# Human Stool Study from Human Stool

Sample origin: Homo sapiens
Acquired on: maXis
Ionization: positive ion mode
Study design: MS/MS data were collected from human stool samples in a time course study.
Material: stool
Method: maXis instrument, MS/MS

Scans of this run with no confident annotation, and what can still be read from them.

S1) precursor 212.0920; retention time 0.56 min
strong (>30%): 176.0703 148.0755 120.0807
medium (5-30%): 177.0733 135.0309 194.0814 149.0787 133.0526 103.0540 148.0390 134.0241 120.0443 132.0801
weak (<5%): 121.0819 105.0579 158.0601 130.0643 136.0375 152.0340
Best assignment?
Tentatively CC(O)CNc1c(O)cccc1C(=O)O or a related isomer (C10H13NO4, [M+H]+). Likely class: Benzene and substituted derivatives. (p = 0.59).
Peak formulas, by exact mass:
- 194.0814: C10H12NO3+ (loss of H2O)
- 176.0703: C10H10NO2+ (loss of 2 H2O)
- 148.0755: C9H10NO+ (loss of CH2O2 + H2O)
- 148.0390: C8H6NO2+ (loss of C2H8O2)
- 134.0241: C7H4NO2+ (loss of C3H10O2)
- 132.0801: C9H10N+ (loss of CH4O4)
- 120.0807: C8H10N+ (loss of C2H4O4)
- 120.0443: C7H6NO+ (loss of C3H8O3)
- 103.0540: C8H7+
Possible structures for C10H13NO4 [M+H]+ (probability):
- CC(O)CNc1cc(C(=O)O)ccc1O, p=17%
- CC(O)CNc1c(O)cccc1C(=O)O, p=10%
- CC(O)CNc1ccc(O)c(C(=O)O)c1 (in silico), p=7%
- not listed, p=66%

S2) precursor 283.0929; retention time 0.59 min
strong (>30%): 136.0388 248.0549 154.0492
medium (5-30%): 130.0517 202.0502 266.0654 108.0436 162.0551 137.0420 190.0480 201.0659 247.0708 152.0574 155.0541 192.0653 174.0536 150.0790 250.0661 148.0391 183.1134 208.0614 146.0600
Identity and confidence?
[M+H]+ of C12H14N2O6; best candidate, uncertain: NC(CCC(=O)Nc1ccc(O)c(C(=O)O)c1)C(=O)O. (p = 0.53).
Peak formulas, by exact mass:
- 266.0654: C12H12NO6+ (loss of NH3)
- 248.0549: C12H10NO5+ (loss of H2O + NH3)
- 247.0708: C12H11N2O4+ (loss of 2 H2O)
- 208.0614: C10H10NO4+ (loss of C2H5NO2)
- 202.0502: C11H8NO3+ (loss of CH7NO3)
- 201.0659: C11H9N2O2+ (loss of CH6O4)
- 192.0653: C10H10NO3+ (loss of C2H5NO3)
- 183.1134: C9H15N2O2+ (loss of C3O4)
- 174.0536: C10H8NO2+
- 162.0551: C9H8NO2+
- 154.0492: C7H8NO3+
- 148.0391: C8H6NO2+
- 146.0600: C9H8NO+
- 136.0388: C7H6NO2+
- 130.0517: C5H8NO3+
- 108.0436: C6H6NO+
Possible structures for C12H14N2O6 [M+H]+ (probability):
- NC(CCC(=O)Nc1ccc(O)c(C(=O)O)c1)C(=O)O, p=53%
- Nc1ccc(O)c(C(=O)O)c1C(=O)CCC(N)C(=O)O, p=4%
- not listed, p=43%

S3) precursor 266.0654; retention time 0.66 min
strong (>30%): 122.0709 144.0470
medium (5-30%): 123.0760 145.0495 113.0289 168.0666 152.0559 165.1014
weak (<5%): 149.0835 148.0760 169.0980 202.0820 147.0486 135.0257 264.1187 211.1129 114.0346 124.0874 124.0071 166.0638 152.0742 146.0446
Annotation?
Best ion formula, uncertain: C12H12NO6+. This ion alone may not settle the call. (p = 0.89).
Peak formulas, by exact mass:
- 168.0666: C8H10NO3+ (loss of C4H2O3)
- 148.0760: C9H10NO+
